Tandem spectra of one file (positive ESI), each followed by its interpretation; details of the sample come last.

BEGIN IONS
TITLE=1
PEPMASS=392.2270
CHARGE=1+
94.9347 12
95.0852 20 C7H11+
97.0644 94 C6H9O+
99.0438 100 C5H7O2+
99.0799 32 C6H11O+
101.0593 50 C5H9O2+
107.0853 16 C8H11+
111.0440 18 C6H7O2+
111.0804 23 C7H11O+
113.0598 85 C6H9O2+
114.1114 13
115.0752 46 C6H11O2+
121.1010 17 C9H13+
123.0800 45 C8H11O+
127.0755 25 C7H11O2+
131.0703 19 C6H11O3+
139.0754 17 C8H11O2+
141.0914 23 C8H13O2+
149.0237 12 C8H5O3+
157.0840 22
164.1059 22
169.0858 18 C9H13O3+
218.7880 14
218.8913 12
250.9147 12
290.1383 15 C16H20NO4+
374.2318 18
374.2760 16
END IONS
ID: Ion formula probably C18H34NO8+. Estimated probability 0.64. Eluted at 212 s.

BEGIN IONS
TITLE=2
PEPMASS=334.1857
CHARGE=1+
95.0853 21 C7H11+
97.0647 100 C6H9O+
99.0439 51 C5H7O2+
101.0595 60 C5H9O2+
101.0911 14
109.0647 32 C7H9O+
111.0434 23 C6H7O2+
111.0806 22 C7H11O+
113.0596 53 C6H9O2+
115.0751 53 C6H11O2+
122.9928 14 C2H3O6+
123.0804 43 C8H11O+
131.0704 43 C6H11O3+
132.0756 12
137.0965 15 C9H13O+
141.0917 19 C8H13O2+
157.0865 19 C8H13O3+
158.1848 13
165.0137 13
169.0854 50 C9H13O3+
175.0598 12 C7H11O5+
215.1280 23 C11H19O4+
220.0856 11
316.1978 16
316.2224 17
END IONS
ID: C15H28NO7+; most likely C15H24O7 as [M+NH4]+. No structure assigned. This scan alone may not settle the call. Estimated probability 0.75. Eluted at 221 s.

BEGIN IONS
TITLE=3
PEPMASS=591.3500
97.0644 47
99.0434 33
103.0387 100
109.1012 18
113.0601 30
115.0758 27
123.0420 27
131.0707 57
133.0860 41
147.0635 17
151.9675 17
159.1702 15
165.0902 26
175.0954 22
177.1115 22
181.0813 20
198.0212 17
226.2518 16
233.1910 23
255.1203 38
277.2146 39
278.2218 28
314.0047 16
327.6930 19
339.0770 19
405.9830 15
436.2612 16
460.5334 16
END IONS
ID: Small ions: 133.0860 C6H13O3+, 131.0707 C6H11O3+, 115.0758 C6H11O2+, 113.0601 C6H9O2+, 109.1012 C8H13+, 103.0387 C4H7O3+. Often a marker: 133.0860 (polyethylene glycol unit); isomers are possible. Eluted at 231 s.

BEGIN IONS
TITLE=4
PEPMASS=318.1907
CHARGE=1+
95.0853 6 C7H11+
97.0646 42 C6H9O+
99.0438 100 C5H7O2+
101.0595 16 C5H9O2+
109.0641 6 C7H9O+
109.1010 3
111.0439 3
111.0802 4 C7H11O+
113.0596 17 C6H9O2+
115.0753 34 C6H11O2+
123.0807 9 C8H11O+
125.0602 6 C7H9O2+
125.0966 5 C8H13O+
127.0751 5 C7H11O2+
137.0956 7 C9H13O+
141.0916 7 C8H13O2+
142.0977 4
145.0495 6 C6H9O4+
157.0859 36 C8H13O3+
158.0661 2
165.0900 4 C10H13O2+
169.0852 5 C9H13O3+
202.2539 2
261.0726 4
276.0152 2
301.1288 3
END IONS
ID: C15H28NO6+; most likely C15H24O6 as [M+NH4]+. No structure assigned. Estimated probability 0.88. Eluted at 234 s.
Possible structures for C15H24O6 [M+NH4]+ (probability): 11% CC=COC1C(C2COC(C)(C)O2)OC2OC(C)(C)OC21; 89% none of these

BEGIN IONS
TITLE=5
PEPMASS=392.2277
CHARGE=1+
95.0857 16 C7H11+
97.0646 80 C6H9O+
99.0439 100 C5H7O2+
101.0594 37 C5H9O2+
109.0644 18 C7H9O+
111.0802 24 C7H11O+
113.0597 73 C6H9O2+
115.0757 44 C6H11O2+
121.0653 12 C8H9O+
123.0801 38 C8H11O+
123.1173 17 C9H15+
125.0588 19 C7H9O2+
127.0753 17 C7H11O2+
131.0706 20 C6H11O3+
138.0933 11
141.0550 13 C7H9O3+
141.0917 20 C8H13O2+
149.0239 16 C8H5O3+
157.0865 22 C8H13O3+
164.1069 14 C10H14NO+
169.0856 18 C9H13O3+
195.7651 9
223.7826 14
244.7845 12
252.2887 10
313.2673 11
374.2224 15
374.2658 14
END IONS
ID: Ion formula probably C18H34NO8+. Estimated probability 0.64. Eluted at 223 s.

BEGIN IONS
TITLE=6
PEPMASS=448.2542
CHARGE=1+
95.0857 13 C7H11+
97.0645 100 C6H9O+
99.0438 73 C5H7O2+
101.0594 37 C5H9O2+
109.0648 41 C7H9O+
109.1009 10 C8H13+
111.0440 17 C6H7O2+
111.0805 27 C7H11O+
113.0598 49 C6H9O2+
115.0753 78 C6H11O2+
121.1013 9 C9H13+
123.0804 32 C8H11O+
125.0600 24 C7H9O2+
127.0755 19 C7H11O2+
131.0702 43 C6H11O3+
137.0956 11 C9H13O+
139.0760 7 C8H11O2+
141.0903 15 C8H13O2+
143.0719 7
153.0907 9 C9H13O2+
157.0860 21 C8H13O3+
165.0902 14 C10H13O2+
169.0858 69 C9H13O3+
183.1007 6 C10H15O3+
187.0969 16 C9H15O4+
204.1233 10 C9H18NO4+
318.1914 13 C15H28NO6+
392.1034 13
END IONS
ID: Ion formula probably C21H38NO9+. Estimated probability 0.59. Eluted at 213 s.

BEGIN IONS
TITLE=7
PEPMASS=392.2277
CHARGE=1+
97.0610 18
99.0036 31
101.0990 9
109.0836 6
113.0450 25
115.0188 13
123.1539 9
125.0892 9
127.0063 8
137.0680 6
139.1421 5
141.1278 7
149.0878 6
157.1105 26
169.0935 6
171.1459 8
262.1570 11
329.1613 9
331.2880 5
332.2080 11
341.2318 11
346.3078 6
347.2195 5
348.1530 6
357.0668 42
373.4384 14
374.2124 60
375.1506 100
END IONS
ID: Precursor loses C2H4O2 to 332.2080. Small ions: 141.1278 C9H17O+. Eluted at 223 s.

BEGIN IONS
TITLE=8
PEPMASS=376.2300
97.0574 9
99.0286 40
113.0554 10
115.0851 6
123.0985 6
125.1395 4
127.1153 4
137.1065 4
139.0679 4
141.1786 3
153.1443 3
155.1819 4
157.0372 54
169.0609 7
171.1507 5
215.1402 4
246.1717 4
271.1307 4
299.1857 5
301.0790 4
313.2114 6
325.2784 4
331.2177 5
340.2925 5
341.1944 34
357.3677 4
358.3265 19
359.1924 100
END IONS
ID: Precursor loses H2O + NH3 to 341.1944. Small ions: 169.0609 C7H9N2O3+. Eluted at 214 s.

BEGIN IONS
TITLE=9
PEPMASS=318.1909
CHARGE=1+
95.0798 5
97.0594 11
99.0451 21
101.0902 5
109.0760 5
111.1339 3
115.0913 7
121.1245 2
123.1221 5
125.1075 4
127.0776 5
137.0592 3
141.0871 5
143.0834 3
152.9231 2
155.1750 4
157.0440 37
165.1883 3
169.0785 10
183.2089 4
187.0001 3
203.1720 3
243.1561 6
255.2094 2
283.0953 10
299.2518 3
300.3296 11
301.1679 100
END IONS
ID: Ion formula probably C15H28NO6+. This scan alone may not settle the call. Eluted at 222 s.

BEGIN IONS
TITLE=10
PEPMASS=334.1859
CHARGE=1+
97.0645 100 C6H9O+
99.0152 15
99.0442 61 C5H7O2+
99.0812 20 C6H11O+
101.0595 57 C5H9O2+
109.0646 44 C7H9O+
111.0795 29 C7H11O+
113.0596 69 C6H9O2+
115.0752 58 C6H11O2+
116.9974 18
123.0803 40 C8H11O+
125.0601 20 C7H9O2+
131.0700 45 C6H11O3+
135.0555 17
137.0957 28 C9H13O+
149.0591 22 C9H9O2+
151.8714 17
169.0859 52 C9H13O3+
215.1279 48 C11H19O4+
245.1347 16
END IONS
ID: C15H28NO7+; most likely C15H24O7 as [M+NH4]+. No structure assigned. This scan alone may not settle the call. Estimated probability 0.75. Eluted at 233 s.

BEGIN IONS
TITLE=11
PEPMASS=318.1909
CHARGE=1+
95.0854 6 C7H11+
97.0646 43 C6H9O+
99.0438 100 C5H7O2+
99.0805 3
101.0595 16 C5H9O2+
109.0646 4 C7H9O+
109.1005 3
111.0436 4 C6H7O2+
111.0803 5 C7H11O+
113.0598 13 C6H9O2+
115.0752 34 C6H11O2+
123.0806 7 C8H11O+
125.0597 5 C7H9O2+
127.0752 4 C7H11O2+
137.0971 4
139.0751 3
141.0913 6 C8H13O2+
142.0992 3
143.0711 3
145.0495 4
155.1068 2
157.0859 41 C8H13O3+
165.0914 3
167.1068 2
169.0858 7 C9H13O3+
179.1065 3
203.0915 5 C9H15O5+
318.1876 7 precursor
END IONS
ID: C15H28NO6+; most likely C15H24O6 as [M+NH4]+. No structure assigned. Estimated probability 0.88. Eluted at 222 s.
Possible structures for C15H24O6 [M+NH4]+ (probability): 11% CC=COC1C(C2COC(C)(C)O2)OC2OC(C)(C)OC21; 89% none of these

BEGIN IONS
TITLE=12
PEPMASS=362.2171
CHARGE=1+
93.9801 7
97.0645 62 C6H9O+
99.0438 100 C5H7O2+
101.0412 6
101.0593 40 C5H9O2+
107.0852 8 C8H11+
109.1010 8 C8H13+
111.0803 19 C7H11O+
113.0595 51 C6H9O2+
115.0751 31 C6H11O2+
123.0802 26 C8H11O+
131.0702 25 C6H11O3+
141.0912 17 C8H13O2+
157.0858 25 C8H13O3+
159.8739 7
189.7763 7
264.0111 14
280.2059 7
325.1434 7
END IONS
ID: C17H32NO7+; most likely C17H28O7 as [M+NH4]+. No structure assigned. Estimated probability 0.79. Eluted at 220 s.

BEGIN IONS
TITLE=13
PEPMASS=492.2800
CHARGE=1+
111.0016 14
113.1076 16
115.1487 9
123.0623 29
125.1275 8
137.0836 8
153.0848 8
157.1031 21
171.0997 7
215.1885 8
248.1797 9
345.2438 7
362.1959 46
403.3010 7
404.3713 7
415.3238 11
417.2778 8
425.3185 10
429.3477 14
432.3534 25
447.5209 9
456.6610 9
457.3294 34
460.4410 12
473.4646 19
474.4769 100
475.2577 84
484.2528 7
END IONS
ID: The ion is C23H42NO10+. This scan alone may not settle the call. Eluted at 211 s.

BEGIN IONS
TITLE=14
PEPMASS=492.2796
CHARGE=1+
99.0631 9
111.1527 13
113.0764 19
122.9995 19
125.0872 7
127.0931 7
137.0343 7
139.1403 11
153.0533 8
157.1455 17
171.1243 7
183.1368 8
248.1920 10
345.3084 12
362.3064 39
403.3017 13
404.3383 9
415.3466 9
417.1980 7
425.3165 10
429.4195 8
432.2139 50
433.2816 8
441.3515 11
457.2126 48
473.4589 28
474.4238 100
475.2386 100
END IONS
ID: The ion is C23H42NO10+. This scan alone may not settle the call. Eluted at 225 s.

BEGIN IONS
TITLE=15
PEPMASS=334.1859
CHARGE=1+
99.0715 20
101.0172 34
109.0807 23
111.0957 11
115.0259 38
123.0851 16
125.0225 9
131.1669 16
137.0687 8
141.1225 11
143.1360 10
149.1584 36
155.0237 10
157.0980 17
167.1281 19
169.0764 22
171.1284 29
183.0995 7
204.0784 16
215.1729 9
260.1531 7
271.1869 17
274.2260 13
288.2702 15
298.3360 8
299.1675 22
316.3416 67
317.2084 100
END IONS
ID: The ion is C15H28NO7+. This scan alone may not settle the call. Much of the strong signal is not assigned to this ion. Eluted at 234 s.

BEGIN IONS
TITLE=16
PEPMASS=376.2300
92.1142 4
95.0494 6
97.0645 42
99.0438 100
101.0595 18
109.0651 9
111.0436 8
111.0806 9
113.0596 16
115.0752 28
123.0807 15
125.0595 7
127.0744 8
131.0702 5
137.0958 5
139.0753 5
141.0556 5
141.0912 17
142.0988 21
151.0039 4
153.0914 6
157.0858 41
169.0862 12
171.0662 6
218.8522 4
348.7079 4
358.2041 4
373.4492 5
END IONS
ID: Ranked ion formulas (unconfirmed): C16H35NNaO7+ (90% of fragment height). The first would be C16H35NO7 as [M+Na]+. Under C16H35NNaO7+: assigned ions: 169.0862 C9H13O3+, 157.0858 C8H13O3+, 153.0914 C9H13O2+, 141.0912 C8H13O2+, 139.0753 C8H11O2+, 137.0958 C9H13O+, 131.0702 C6H11O3+, 127.0744 C7H11O2+, 125.0595 C7H9O2+, 123.0807 C8H11O+, 115.0752 C6H11O2+, 113.0596 C6H9O2+, 111.0806 C7H11O+, 111.0436 C6H7O2+, 109.0651 C7H9O+, 101.0595 C5H9O2+, 99.0438 C5H7O2+, 97.0645 C6H9O+, 95.0494 C6H7O+. Eluted at 226 s.

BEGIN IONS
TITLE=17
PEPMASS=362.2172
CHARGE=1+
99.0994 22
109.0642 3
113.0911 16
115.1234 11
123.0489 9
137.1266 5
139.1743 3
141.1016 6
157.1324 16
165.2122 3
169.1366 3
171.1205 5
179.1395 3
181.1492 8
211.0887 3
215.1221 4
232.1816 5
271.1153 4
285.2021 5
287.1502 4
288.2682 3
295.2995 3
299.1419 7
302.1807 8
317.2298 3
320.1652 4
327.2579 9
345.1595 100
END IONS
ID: Ion formula probably C17H32NO7+. This scan alone may not settle the call. Much of the strong signal is not assigned to this ion. Eluted at 234 s.

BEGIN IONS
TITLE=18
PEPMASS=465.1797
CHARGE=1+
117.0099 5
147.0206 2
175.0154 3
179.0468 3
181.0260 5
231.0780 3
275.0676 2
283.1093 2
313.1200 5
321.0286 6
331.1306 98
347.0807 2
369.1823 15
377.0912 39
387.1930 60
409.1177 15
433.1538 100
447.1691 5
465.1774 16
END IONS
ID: Precursor loses CH4O to 433.1538, C4H8 to 409.1177. Ranked ion formulas (unconfirmed): C20H35O8P2+ (100% of fragment height). The first would be C20H34O8P2 as [M+H]+. Under C20H35O8P2+: main product ions: 447.1691 C20H33O7P2+, 433.1538 C19H31O7P2+, 409.1177 C16H27O8P2+, 377.0912 C15H23O7P2+, 369.1823 C19H30O5P+, 321.0286 C11H15O7P2+, 313.1200 C15H22O5P+, 181.0260 C5H10O5P+. Eluted at 236 s.

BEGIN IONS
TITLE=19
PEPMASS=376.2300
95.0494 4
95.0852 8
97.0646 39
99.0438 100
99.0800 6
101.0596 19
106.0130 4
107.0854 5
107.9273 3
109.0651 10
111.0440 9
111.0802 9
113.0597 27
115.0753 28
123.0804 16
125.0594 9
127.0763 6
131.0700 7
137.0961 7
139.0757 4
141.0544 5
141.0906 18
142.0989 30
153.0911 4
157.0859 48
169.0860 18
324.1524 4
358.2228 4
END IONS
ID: Small ions: 157.0859 C8H13O3+, 141.0544 C7H9O3+, 137.0961 C9H13O+, 131.0700 C6H11O3+, 125.0594 C7H9O2+, 123.0804 C8H11O+, 115.0753 C6H11O2+, 113.0597 C6H9O2+, 111.0802 C7H11O+, 111.0440 C6H7O2+, 109.0651 C7H9O+, 107.0854 C8H11+, 101.0596 C5H9O2+, 99.0438 C5H7O2+, 97.0646 C6H9O+, 95.0852 C7H11+. Ranked ion formulas (unconfirmed): C16H35NNaO7+ (97% of fragment height). Eluted at 214 s.

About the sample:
Source: Homo sapiens
MS platform: LTQ Velos ETD
Study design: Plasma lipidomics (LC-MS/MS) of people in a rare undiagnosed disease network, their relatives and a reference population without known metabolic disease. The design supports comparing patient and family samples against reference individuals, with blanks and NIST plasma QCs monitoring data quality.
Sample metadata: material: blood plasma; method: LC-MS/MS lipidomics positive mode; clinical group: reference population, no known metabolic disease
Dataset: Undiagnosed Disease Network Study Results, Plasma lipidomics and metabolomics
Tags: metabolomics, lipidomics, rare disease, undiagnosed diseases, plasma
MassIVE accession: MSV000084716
